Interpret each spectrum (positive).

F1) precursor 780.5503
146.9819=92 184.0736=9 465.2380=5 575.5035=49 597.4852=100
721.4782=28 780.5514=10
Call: Likely formula C42H80NO8P ([M+Na]+, ion C42H80NNaO8P+). Confidence 0.83. Observed at 1153 s.
Assigned peaks: 146.9819 = C2H5NaO4P+; 465.2380 = C23H39NaO6P+; 721.4782 = C39H71NaO8P+ (C3H9N lost); 780.5514 = precursor

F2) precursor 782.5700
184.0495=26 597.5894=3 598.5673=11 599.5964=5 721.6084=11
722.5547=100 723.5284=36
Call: Ion formula probably C44H81NO8P+. Observed at 1154 s.

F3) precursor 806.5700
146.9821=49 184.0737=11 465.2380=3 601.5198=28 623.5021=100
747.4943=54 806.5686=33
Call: Probably PC 36:3, C44H82NO8P, as [M+Na]+. Confidence 0.84. Observed at 1155 s.
Assigned peaks: 146.9821 = C2H5NaO4P+; 601.5198 = C39H69O4+; 747.4943 = C41H73NaO8P+ (C3H9N lost); 806.5686 = precursor

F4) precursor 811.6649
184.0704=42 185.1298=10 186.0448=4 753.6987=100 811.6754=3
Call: Ion formula probably C47H92N2O6P+. A better scan would help confirm this. Some main peaks are unassigned, so the spectrum may be mixed. Observed at 1168 s.

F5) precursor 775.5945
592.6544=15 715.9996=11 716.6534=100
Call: Ion formula probably C42H84N2O8P+. A better scan would help confirm this. Some main peaks are unassigned, so the spectrum may be mixed. Observed at 1170 s.

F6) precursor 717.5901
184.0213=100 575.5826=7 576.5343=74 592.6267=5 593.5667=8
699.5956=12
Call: Ion formula probably C40H82N2O6P+. A better scan would help confirm this. Some main peaks are unassigned, so the spectrum may be mixed. Observed at 1172 s.

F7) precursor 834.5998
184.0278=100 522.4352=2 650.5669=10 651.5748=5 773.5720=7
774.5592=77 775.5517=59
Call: Ion formula probably C48H85NO8P+. Confidence 0.74. Observed at 1187 s.
Assigned peaks: 184.0278 = C8H9O3P+•; 774.5592 = C46H79O7P+•; 775.5517 = C45H78NO7P+•

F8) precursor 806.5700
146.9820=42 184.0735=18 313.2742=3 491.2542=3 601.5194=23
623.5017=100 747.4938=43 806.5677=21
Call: Probably PC 36:3, C44H82NO8P, as [M+Na]+. Confidence 0.84. Observed at 1195 s.
Assigned peaks: 146.9820 = C2H5NaO4P+; 747.4938 = C41H73NaO8P+ (C3H9N lost); 806.5677 = precursor

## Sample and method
Species: Homo sapiens
Instrument: LTQ Velos ETD
Method: LC-MS/MS lipidomics, positive mode
Clinical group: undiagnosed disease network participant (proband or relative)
Material: blood plasma
Study: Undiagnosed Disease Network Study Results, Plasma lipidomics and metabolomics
